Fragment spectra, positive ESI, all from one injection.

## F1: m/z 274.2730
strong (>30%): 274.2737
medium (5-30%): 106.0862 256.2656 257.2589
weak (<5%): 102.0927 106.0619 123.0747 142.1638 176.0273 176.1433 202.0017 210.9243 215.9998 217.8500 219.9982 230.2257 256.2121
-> C16H36NO2+; most likely C16H35NO2 as [M+H]+. No structure assigned. Eluted at 293 s.

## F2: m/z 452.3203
strong (>30%): 155.0718 173.0780 217.1071 [C10H17O5+]
medium (5-30%): 101.0563 111.0419 145.1193 146.1350 156.0706 157.0844 [C8H13O3+] 163.1315 [C8H19O3+] 218.1095 255.1508 261.1357 273.1730 317.1975 318.1517 383.2929 413.9838
-> Ion formula C22H46NO8+; adduct and structure open. A better scan would help confirm this. Eluted at 366 s.

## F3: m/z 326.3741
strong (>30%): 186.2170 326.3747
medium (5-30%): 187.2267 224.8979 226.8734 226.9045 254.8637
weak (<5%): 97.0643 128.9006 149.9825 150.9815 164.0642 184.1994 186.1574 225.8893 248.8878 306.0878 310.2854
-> Tentative composition C22H48N+. A better scan would help confirm this. Eluted at 410 s.

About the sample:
Source given for the study: animalia
Acquired on: maXis
Preparation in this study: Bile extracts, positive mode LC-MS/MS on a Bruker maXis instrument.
Material: feces
Method: positive mode LC-MS/MS, maXis
Data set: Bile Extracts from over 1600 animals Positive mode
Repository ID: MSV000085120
